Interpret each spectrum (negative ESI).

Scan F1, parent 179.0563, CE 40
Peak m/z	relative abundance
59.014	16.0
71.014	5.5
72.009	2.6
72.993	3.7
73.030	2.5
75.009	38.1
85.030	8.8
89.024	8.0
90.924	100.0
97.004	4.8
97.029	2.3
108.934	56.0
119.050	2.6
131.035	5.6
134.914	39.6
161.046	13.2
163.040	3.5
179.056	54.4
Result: No annotation. The spectrum may be mixed. RT = 7.8 min

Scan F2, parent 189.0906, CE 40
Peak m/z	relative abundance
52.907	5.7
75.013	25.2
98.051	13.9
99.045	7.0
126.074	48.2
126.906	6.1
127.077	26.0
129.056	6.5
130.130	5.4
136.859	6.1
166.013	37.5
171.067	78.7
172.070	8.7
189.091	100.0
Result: Not annotated. RT = 7.8 min

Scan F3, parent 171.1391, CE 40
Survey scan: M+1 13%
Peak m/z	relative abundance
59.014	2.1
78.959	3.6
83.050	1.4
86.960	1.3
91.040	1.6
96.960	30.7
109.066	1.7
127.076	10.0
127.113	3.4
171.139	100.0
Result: Likely formula C10H20O2 ([M-H]-, ion C10H19O2-). RT = 7.9 min

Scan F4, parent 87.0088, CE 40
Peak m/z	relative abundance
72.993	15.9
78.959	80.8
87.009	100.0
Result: Likely formula C3H4O3 ([M-H]-, ion C3H3O3-). The spectrum may be mixed. RT = 7.9 min

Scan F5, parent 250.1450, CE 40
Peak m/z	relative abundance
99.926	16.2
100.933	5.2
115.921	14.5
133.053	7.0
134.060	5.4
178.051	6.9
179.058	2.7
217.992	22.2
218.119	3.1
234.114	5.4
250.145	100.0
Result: Ion formula probably C14H20NO3-. RT = 7.9 min

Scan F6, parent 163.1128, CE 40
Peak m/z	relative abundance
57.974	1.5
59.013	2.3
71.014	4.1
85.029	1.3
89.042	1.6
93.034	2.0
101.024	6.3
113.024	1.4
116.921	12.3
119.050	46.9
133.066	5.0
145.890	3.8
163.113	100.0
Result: Likely formula C11H16O ([M-H]-, ion C11H15O-). The spectrum may be mixed. RT = 7.9 min.
Assigned peaks: 93.034: C6H5O-; 119.050: C8H7O-; 133.066: C9H9O-; 163.113: C11H15O- (precursor)

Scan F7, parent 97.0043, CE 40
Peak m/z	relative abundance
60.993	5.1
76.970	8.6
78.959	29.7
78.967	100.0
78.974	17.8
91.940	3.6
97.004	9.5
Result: Likely inorganic or metal-containing ion. The spectrum may be mixed. RT = 7.9 min

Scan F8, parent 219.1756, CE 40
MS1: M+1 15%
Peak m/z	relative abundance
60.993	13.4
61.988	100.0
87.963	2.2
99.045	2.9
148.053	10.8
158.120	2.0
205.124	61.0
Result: Ion formula probably C15H23O-. This scan alone may not settle the call. Much of the strong signal is not assigned to this ion. RT = 7.9 min

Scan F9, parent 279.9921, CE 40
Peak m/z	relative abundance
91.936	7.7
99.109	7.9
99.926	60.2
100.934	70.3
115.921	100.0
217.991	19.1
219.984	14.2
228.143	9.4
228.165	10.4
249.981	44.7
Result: Likely inorganic or metal-containing ion. RT = 7.9 min

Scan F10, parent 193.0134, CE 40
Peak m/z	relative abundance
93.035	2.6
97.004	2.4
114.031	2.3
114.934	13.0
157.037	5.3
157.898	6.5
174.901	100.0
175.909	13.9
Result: Ion formula probably C4H6ClN4O3-. The spectrum may be mixed. RT = 7.9 min

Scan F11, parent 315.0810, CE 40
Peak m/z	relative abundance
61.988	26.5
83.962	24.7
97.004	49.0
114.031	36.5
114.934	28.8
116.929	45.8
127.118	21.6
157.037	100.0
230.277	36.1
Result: Ion formula probably C8H11N8O6-. This ion alone may not settle the call. RT = 7.9 min.
Assigned peaks: 97.004: C3HN2O2-; 114.031: C3H4N3O2-; 157.037: C4H5N4O3-

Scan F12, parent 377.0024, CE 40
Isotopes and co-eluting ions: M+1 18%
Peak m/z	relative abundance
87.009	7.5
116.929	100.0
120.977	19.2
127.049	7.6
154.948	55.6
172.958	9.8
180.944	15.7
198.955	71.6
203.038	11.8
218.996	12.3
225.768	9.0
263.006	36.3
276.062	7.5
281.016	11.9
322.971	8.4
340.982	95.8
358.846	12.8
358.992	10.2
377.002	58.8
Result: Likely inorganic or metal-containing ion. RT = 7.9 min

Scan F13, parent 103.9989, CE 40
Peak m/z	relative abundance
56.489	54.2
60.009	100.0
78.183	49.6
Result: Ion formula probably C2H2NO4-. This scan alone may not settle the call. Much of the strong signal is not assigned to this ion. RT = 7.9 min

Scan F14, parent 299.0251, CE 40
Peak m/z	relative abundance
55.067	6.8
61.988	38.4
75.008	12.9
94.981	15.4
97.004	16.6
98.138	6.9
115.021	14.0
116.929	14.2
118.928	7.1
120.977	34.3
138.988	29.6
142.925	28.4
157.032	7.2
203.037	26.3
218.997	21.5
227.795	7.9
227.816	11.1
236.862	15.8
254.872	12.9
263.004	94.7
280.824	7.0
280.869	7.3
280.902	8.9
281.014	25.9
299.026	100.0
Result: Mass differences fit H2O to 281.014, 2 H2O to 263.004. RT = 7.9 min

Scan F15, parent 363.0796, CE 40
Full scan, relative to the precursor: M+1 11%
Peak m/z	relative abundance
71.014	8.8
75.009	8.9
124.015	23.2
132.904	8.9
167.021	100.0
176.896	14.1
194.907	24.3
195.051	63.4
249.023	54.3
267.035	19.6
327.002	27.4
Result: Candidate ion formulas, none certain: C11H15N4O10- (71% of fragment height). If right, neutral C11H16N4O10, [M-H]-. Assuming C11H15N4O10-: fragment formulas: 195.051 C6H11O7-, 167.021 C5H3N4O3-, 124.015 C4H2N3O2-, 75.009 C2H3O3-, 71.014 C3H3O2-. RT = 7.9 min

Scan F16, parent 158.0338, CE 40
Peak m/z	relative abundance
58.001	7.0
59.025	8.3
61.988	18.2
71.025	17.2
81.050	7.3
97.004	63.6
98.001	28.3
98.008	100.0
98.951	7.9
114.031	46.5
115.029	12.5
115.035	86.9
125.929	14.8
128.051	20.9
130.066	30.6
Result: No annotation. The spectrum may be mixed. RT = 8.0 min

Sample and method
Mass spectrometer: Thermo Q Exactive HF-X Orbitrap
Study design: Mice were infected intraperitoneally with Escherichia coli and serum was collected 48 hours later to study changes in microbial metabolites. Infected mice are compared with uninfected controls by non-targeted metabolomics.
Method: negative ion data-dependent MS/MS
Run type: pooled QC
Sample: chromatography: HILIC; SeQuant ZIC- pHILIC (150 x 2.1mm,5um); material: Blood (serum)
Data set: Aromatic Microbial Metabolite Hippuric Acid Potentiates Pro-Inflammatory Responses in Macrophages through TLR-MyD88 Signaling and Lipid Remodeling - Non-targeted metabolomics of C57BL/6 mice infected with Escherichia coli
